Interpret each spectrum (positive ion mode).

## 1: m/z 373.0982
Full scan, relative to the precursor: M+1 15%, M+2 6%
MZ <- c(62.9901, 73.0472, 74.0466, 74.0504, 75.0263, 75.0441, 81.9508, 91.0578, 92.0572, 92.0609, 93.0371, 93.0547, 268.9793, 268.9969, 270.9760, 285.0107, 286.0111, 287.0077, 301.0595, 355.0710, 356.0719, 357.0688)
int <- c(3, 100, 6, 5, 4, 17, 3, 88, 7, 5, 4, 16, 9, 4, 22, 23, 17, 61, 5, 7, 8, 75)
Likely siloxane background ion. RT = 0.0 min Energy setting: 35.

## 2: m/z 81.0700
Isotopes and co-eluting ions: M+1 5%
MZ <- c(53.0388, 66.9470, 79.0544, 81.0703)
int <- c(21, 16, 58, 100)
Composition C6H9+; not identified further. RT = 0.3 min Energy setting: 35.

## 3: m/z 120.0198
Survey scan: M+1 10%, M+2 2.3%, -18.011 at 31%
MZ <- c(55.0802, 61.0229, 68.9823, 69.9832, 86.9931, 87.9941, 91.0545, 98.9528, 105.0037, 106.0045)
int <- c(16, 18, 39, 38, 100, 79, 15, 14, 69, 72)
Losses from the precursor: CH4O to 87.9941. RT = 0.6 min Energy setting: 35.

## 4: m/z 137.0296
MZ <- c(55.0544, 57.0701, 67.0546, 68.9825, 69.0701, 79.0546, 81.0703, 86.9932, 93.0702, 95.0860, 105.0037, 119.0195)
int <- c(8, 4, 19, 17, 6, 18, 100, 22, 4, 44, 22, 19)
Likely magnesium adduct ion: MgC2H9O5+. This scan alone may not settle the call. The spectrum may be mixed. RT = 0.6 min Energy setting: 35.

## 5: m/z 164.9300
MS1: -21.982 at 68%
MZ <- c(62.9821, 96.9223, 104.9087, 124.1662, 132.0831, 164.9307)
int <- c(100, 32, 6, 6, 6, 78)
Likely inorganic or metal-containing ion. RT = 0.7 min Energy setting: 35.

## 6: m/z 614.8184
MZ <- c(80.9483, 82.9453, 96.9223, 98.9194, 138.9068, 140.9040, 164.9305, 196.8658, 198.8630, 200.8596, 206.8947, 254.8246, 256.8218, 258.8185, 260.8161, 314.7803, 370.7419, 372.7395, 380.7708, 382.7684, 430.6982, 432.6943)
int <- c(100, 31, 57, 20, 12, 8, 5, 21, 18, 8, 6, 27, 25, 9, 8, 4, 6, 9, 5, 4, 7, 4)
Likely inorganic or metal-containing ion. The spectrum may be mixed. RT = 0.7 min Energy setting: 35.

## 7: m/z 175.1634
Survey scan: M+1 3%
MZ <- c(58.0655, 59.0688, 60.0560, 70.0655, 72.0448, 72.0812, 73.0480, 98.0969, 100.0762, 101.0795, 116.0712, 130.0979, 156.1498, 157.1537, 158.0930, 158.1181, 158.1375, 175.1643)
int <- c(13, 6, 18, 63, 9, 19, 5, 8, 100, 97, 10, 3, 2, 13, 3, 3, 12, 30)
Tentatively N-[3-(3-aminopropylamino)propyl]acetamide, CC(=O)NCCCNCCCN (C8H19N3O, [M+H]+). Likely class: Carboxylic acids and derivatives. What was isolated is the M+1 isotope of that ion. RT = 0.7 min Energy setting: 35.

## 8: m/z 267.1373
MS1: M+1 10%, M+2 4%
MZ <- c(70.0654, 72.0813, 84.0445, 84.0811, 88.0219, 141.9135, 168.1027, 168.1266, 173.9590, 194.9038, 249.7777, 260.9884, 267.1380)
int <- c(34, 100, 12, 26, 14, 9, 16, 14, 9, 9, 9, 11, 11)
Tentative formulas, best first: C10H23N2O4S+ 0.89. The first would be C10H22N2O4S as [M+H]+. Under C10H23N2O4S+: peaks explained: 168.1027 C9H14NO2+, 88.0219 C3H6NS+, 84.0811 C5H10N+, 84.0445 C4H6NO+, 72.0813 C4H10N+, 70.0654 C4H8N+. RT = 0.8 min Energy setting: 35.

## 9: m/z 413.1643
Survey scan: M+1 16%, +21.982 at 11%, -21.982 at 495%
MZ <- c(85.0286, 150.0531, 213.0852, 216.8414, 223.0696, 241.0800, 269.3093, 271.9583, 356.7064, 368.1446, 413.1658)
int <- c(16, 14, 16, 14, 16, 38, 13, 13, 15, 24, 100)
Ion C15H26N4NaO8+, likely [M+Na]+ of C15H26N4O8; structure open. This scan alone may not settle the call. RT = 0.8 min Energy setting: 35.
Chance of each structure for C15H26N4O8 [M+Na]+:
- alanyl-gamma-glutamyl-meso-diaminopimelic acid, CC(N)C(=O)NC(CCC(=O)NC(CCCC(N)C(=O)O)C(=O)O)C(=O)O 0.48
- CC(N)C(=O)NC(CCC(=O)O)C(=O)NC(CCCC(N)C(=O)O)C(=O)O 0.09
- something else 0.43
Peaks:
- 413.1658 C15H26N4NaO8+ (precursor)
- 368.1446 C14H23N3NaO7+ (loss of CH3NO)
- 241.0800 C8H14N2NaO5+
- 223.0696 C8H12N2NaO4+
- 213.0852 C7H14N2NaO4+
- 150.0531 C6H9NNaO2+
- 85.0286 C4H5O2+

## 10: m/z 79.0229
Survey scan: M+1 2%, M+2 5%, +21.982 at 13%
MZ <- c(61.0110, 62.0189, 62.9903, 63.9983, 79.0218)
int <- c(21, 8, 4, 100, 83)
Tentatively Dimethyl sulfoxide, C[S+](C)[O-] or a related isomer (C2H6OS, [M+H]+). RT = 1.1 min Energy setting: 35.
Chance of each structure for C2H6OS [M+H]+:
- Dimethyl sulfoxide, C[S+](C)[O-] 0.18
- 2-Mercaptoethanol, OCCS 0.04
- something else 0.78
Peaks:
- 79.0218 C2H7OS+ (precursor)
- 62.9903 CH3OS+ (loss of CH4)
- 61.0110 C2H5S+ (loss of H2O)

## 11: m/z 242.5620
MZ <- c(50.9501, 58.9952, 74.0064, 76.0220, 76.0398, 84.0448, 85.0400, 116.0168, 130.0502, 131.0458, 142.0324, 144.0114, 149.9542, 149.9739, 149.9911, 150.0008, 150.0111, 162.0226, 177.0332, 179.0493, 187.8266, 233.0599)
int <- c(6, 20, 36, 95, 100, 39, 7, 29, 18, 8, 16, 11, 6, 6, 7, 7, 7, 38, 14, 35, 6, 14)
No confident match or formula. RT = 1.1 min Energy setting: 35.

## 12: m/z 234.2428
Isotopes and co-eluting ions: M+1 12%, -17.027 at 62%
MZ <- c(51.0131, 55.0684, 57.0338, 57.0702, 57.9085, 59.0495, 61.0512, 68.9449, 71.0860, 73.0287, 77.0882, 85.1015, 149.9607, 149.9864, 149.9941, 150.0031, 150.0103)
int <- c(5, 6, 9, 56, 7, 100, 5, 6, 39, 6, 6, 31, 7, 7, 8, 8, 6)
Ion C13H32NO2+, likely [M+NH4]+ of C13H28O2; structure open. Likely class: Organooxygen compounds. RT = 2.2 min Energy setting: 35.
Peaks:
- 85.1015 C6H13+
- 71.0860 C5H11+
- 59.0495 C3H7O+
- 57.0702 C4H9+
- 57.0338 C3H5O+

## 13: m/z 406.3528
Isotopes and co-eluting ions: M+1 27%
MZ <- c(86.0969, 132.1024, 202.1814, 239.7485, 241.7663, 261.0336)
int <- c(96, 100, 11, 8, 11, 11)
Best ion formula, uncertain: C22H48NO5+. RT = 2.8 min Energy setting: 35.
Peaks:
- 202.1814 C11H24NO2+
- 132.1024 C6H14NO2+
- 86.0969 C5H12N+

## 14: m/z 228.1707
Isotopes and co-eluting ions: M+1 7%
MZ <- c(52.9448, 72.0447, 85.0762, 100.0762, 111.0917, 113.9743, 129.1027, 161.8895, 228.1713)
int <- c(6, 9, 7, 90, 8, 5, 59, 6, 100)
Tentative formulas, best first: C11H22N3O2+ 0.90. Under C11H22N3O2+: assigned ions: 129.1027 C6H13N2O+, 111.0917 C6H11N2+, 100.0762 C5H10NO+, 85.0762 C4H9N2+, 72.0447 C3H6NO+. RT = 3.4 min Energy setting: 35.

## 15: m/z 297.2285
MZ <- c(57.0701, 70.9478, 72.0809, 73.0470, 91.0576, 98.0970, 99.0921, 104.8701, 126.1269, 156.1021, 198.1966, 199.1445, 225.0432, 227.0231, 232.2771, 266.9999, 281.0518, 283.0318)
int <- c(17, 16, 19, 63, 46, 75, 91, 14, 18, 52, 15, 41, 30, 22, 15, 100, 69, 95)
Low-mass fragments fit 99.0921 C5H11N2+, 98.0970 C6H12N+, 72.0809 C4H10N+, 57.0701 C4H9+. The spectrum may be mixed. RT = 3.8 min Energy setting: 35.

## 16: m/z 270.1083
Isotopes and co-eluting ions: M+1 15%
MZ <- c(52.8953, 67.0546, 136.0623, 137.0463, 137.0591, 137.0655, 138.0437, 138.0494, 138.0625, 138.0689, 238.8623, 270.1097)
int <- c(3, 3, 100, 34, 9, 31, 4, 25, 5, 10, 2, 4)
Low-mass fragments fit 137.0463 C5H5N4O+, 136.0623 C5H6N5+. RT = 3.8 min Energy setting: 35.

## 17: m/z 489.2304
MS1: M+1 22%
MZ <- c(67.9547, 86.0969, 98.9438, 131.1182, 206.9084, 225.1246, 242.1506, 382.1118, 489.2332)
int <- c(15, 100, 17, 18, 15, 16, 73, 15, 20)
Low-mass fragments fit 131.1182 C6H15N2O+, 86.0969 C5H12N+. RT = 3.9 min Energy setting: 35.

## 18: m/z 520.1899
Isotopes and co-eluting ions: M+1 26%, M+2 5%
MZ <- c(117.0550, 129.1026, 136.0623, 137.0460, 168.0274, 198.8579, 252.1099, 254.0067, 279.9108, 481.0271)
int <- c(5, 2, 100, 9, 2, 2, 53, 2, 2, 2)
Low-mass fragments fit 137.0460 C5H5N4O+, 136.0623 C5H6N5+. Tentative formulas, best first: C19H30N5O12+ 0.08. RT = 4.0 min Energy setting: 35.

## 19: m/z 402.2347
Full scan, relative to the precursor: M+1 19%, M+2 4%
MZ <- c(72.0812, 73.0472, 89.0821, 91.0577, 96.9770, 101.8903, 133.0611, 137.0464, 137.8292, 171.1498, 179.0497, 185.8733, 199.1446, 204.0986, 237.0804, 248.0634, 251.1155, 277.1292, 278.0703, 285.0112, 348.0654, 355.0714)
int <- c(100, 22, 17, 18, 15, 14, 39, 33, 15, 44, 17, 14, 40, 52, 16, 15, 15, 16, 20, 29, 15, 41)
Best ion formula, uncertain: C17H32N5O6+. RT = 4.0 min Energy setting: 35.
Chance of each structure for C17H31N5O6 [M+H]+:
- CC(NC(=O)C(NC(=O)C(N)C(C)C)C(C)C)C(=O)NCC(=O)NCC(=O)O (in silico) 0.08
- CC(NC(=O)CNC(=O)C(NC(=O)C(N)C(C)C)C(C)C)C(=O)NCC(=O)O (in silico) 0.03
- something else 0.89
Peaks:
- 251.1155 C13H17NO4+•
- 248.0634 C6H10N5O6+
- 204.0986 C7H14N3O4+
- 199.1446 C10H19N2O2+
- 179.0497 C13H7O+
- 171.1498 C9H19N2O+
- 137.0464 C5H5N4O+
- 133.0611 C4H9N2O3+
- 72.0812 C4H10N+

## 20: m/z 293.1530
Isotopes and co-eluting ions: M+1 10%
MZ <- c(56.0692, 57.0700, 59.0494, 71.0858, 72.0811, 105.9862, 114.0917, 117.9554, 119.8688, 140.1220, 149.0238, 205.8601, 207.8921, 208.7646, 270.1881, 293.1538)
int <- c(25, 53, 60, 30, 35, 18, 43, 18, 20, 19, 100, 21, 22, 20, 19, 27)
Low-mass fragments fit 114.0917 C6H12NO+, 72.0811 C4H10N+, 71.0858 C5H11+, 59.0494 C3H7O+, 57.0700 C4H9+. Tentative formulas, best first: C12H25N2O4S+ 0.36. RT = 4.2 min Energy setting: 35.

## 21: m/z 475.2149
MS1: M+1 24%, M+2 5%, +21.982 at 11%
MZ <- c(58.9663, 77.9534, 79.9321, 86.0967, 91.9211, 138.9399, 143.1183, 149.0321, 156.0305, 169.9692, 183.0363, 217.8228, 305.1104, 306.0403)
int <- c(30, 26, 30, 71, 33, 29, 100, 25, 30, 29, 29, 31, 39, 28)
Low-mass fragments fit 143.1183 C7H15N2O+, 86.0967 C5H12N+. RT = 4.3 min Energy setting: 35.

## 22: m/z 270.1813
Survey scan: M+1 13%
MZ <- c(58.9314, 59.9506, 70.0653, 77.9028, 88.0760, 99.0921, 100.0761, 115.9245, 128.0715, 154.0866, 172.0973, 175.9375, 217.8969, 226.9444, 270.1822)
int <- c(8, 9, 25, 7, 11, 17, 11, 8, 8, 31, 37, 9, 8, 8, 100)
Ion C13H24N3O3+, likely [M+H]+ of C13H23N3O3; structure open. RT = 4.3 min Energy setting: 35.
Peaks:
- 270.1822 C13H24N3O3+ (precursor)
- 172.0973 C8H14NO3+ (loss of C5H10N2)
- 154.0866 C8H12NO2+
- 128.0715 C6H10NO2+
- 100.0761 C5H10NO+
- 99.0921 C5H11N2+
- 88.0760 C4H10NO+
- 70.0653 C4H8N+

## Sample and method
Species: Vibrio cholerae
Acquired on: Thermo Fusion Orbitrap
Strain: N16961 background
Material: bacterial cells
Method: rp pos
Run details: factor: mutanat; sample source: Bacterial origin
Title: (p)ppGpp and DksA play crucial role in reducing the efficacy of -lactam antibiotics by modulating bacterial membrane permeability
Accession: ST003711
